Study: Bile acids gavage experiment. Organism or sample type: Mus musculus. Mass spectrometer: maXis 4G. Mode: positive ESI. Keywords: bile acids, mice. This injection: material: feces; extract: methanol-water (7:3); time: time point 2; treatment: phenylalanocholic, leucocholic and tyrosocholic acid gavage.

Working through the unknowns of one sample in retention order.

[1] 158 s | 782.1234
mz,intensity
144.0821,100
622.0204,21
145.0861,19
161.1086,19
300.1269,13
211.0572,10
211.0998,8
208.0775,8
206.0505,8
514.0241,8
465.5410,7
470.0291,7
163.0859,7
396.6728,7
By mass alone: 144.0821 C10H10N+.

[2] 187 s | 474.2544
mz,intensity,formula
222.1122,100,C12H16NO3+
123.0488,17,
165.0564,16,C12H7N+•
223.1154,14,
474.2586,11,C25H36N3O6+ precursor
236.1252,10,C8H18N3O5+
221.1257,10,
310.2065,6,
136.0804,6,
293.1823,4,
[M+H]+ of C25H35N3O6, probably Di-dihydrocaffeoyl spermidine, O=C(CCc1ccc(O)c(O)c1)NCCCCNCCCNC(=O)CCc1ccc(O)c(O)c1.
Structure candidates for C25H35N3O6 [M+H]+, most likely first: 77% Di-dihydrocaffeoyl spermidine, O=C(CCc1ccc(O)c(O)c1)NCCCCNCCCNC(=O)CCc1ccc(O)c(O)c1; 6% NCCCCN(CCCNC(=O)CCc1ccc(O)c(O)c1)C(=O)CCc1ccc(O)c(O)c1; 3% NCCCNCCCCN(C(=O)CCc1ccc(O)c(O)c1)C(=O)CCc1ccc(O)c(O)c1; 3% NCCCN(CCCCNC(=O)CCc1ccc(O)c(O)c1)C(=O)CCc1ccc(O)c(O)c1; 11% something else

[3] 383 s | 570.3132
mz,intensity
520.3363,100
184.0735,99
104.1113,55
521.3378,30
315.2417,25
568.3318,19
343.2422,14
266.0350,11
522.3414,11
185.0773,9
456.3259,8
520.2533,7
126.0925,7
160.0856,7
By mass alone: 126.0925 C7H12NO+.

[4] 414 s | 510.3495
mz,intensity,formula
184.0742,100,C5H15NO4P+
104.1110,22,
185.0775,10,
98.9881,9,
155.0114,9,C3H8O5P+
125.0021,7,
173.0243,7,
339.2828,5,
184.0435,5,
109.1030,5,
355.2177,5,
507.3217,4,
283.1223,4,
149.1387,3,
Ion formula probably C25H53NO7P+.
